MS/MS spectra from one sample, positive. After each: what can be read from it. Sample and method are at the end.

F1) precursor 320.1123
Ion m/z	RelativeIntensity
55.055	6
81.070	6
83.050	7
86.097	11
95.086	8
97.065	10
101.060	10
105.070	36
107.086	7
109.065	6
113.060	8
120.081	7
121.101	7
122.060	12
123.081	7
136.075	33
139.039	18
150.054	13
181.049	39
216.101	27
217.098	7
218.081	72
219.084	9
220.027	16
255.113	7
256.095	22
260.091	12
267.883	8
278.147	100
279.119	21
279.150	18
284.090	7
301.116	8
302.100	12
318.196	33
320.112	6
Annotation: Low-mass fragments fit 123.081 C8H11O+, 121.101 C9H13+, 120.081 C8H10N+, 113.060 C6H9O2+, 109.065 C7H9O+, 107.086 C8H11+, 105.070 C8H9+, 101.060 C5H9O2+, 97.065 C6H9O+, 95.086 C7H11+, 86.097 C5H12N+, 83.050 C5H7O+, 81.070 C6H9+, 55.055 C4H7+. Formula: undetermined. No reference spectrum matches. Retention 700 s.

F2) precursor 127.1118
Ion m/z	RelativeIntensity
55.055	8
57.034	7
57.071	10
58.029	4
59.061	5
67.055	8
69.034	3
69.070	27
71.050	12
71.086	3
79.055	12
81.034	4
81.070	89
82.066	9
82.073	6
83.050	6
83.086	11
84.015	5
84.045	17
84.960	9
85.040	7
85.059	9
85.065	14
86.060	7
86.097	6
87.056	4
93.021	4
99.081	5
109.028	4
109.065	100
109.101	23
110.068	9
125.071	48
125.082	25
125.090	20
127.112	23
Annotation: Low-mass fragments fit 109.101 C8H13+, 86.097 C5H12N+, 85.065 C5H9O+, 83.086 C6H11+, 83.050 C5H7O+, 82.066 C5H8N+, 81.070 C6H9+, 71.050 C4H7O+, 69.070 C5H9+, 67.055 C5H7+, 57.071 C4H9+, 57.034 C3H5O+, 55.055 C4H7+. Formula: undetermined. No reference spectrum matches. Retention 700 s.

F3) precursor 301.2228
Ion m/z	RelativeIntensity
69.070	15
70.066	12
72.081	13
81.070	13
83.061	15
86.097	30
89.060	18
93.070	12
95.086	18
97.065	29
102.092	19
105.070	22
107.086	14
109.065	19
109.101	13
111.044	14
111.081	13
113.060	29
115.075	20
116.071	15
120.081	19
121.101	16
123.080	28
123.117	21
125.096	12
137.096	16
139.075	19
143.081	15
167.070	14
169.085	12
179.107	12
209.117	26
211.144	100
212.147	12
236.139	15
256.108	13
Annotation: Low-mass fragments fit 116.071 C5H10NO2+, 102.092 C5H12NO+, 97.065 C6H9O+, 95.086 C7H11+, 93.070 C7H9+, 89.060 C4H9O2+, 86.097 C5H12N+, 83.061 C4H7N2+, 81.070 C6H9+, 72.081 C4H10N+, 70.066 C4H8N+, 69.070 C5H9+. Possible markers: 89.060 (polyethylene glycol unit), 86.097 (leucine or isoleucine immonium). Formula: undetermined. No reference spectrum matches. Retention 701 s.

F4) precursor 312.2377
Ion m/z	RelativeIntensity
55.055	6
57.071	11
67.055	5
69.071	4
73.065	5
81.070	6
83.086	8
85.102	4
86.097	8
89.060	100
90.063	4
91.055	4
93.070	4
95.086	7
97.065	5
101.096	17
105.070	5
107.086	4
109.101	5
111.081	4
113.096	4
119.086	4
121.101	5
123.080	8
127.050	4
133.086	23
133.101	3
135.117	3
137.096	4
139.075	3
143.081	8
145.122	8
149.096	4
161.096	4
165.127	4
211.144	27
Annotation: Low-mass fragments fit 143.081 C6H11N2O2+, 109.101 C8H13+, 105.070 C8H9+, 101.096 C6H13O+, 95.086 C7H11+, 89.060 C4H9O2+, 86.097 C5H12N+, 83.086 C6H11+, 81.070 C6H9+, 57.071 C4H9+, 55.055 C4H7+. Possible markers: 89.060 (polyethylene glycol unit). Formula: undetermined. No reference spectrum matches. Retention 702 s.

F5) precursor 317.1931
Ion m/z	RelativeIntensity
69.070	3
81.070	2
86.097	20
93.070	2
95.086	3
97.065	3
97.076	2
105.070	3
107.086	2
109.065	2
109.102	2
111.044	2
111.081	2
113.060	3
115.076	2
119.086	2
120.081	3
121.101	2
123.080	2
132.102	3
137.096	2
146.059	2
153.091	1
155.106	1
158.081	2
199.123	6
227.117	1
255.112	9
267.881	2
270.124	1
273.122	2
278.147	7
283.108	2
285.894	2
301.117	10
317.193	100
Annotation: Low-mass fragments fit 123.080 C8H11O+, 121.101 C9H13+, 120.081 C8H10N+, 119.086 C9H11+, 115.076 C6H11O2+, 113.060 C6H9O2+, 111.081 C7H11O+, 111.044 C6H7O2+, 109.102 C8H13+, 109.065 C7H9O+, 107.086 C8H11+, 105.070 C8H9+, 97.076 C5H9N2+, 97.065 C6H9O+, 95.086 C7H11+, 93.070 C7H9+, 86.097 C5H12N+, 81.070 C6H9+, 69.070 C5H9+. Possible markers: 86.097 (leucine or isoleucine immonium). Formula: undetermined. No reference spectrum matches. Retention 702 s.

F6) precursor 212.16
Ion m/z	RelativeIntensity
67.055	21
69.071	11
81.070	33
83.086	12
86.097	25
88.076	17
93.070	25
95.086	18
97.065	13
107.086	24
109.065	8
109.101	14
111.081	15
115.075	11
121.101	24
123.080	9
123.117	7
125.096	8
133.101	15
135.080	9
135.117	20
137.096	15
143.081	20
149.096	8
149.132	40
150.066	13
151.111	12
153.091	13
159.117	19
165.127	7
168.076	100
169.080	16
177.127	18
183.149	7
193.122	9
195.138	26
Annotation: Formula: undetermined. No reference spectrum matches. Retention 702 s.

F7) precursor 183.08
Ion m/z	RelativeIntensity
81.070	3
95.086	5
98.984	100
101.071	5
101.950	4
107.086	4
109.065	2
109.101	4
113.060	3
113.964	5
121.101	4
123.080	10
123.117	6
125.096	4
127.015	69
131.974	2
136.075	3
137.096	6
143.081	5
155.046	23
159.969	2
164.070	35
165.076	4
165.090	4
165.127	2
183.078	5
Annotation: Low-mass fragments fit 95.086 C7H11+. Formula: undetermined. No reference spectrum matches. Retention 702 s.

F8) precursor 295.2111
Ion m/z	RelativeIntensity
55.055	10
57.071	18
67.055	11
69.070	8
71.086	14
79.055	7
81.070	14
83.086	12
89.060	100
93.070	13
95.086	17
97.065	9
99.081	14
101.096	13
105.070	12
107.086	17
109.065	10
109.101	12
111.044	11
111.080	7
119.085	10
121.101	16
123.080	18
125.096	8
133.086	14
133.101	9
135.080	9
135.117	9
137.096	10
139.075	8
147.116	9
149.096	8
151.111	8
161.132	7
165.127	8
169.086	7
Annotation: Low-mass fragments fit 125.096 C8H13O+, 121.101 C9H13+, 109.101 C8H13+, 107.086 C8H11+, 105.070 C8H9+, 101.096 C6H13O+, 99.081 C6H11O+, 97.065 C6H9O+, 95.086 C7H11+, 93.070 C7H9+, 89.060 C4H9O2+, 83.086 C6H11+, 81.070 C6H9+, 79.055 C6H7+, 71.086 C5H11+, 69.070 C5H9+, 67.055 C5H7+, 57.071 C4H9+, 55.055 C4H7+. Possible markers: 89.060 (polyethylene glycol unit). Formula: undetermined. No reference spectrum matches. Retention 702 s.

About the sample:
Source: Nostoc punctiforme
Acquired on: Q Exactive
Preparation in this study: Colonies and surrounding agar extracted; analysed by UPLC-MS on a Q Exactive.
Sample: extract: colony and surrounding agar; genotype: wild type; strain: ATCC 29133 (PCC 73102); medium: BG110 agar (no nitrogen)
Title: Nostoc punctiforme ATCC 29133
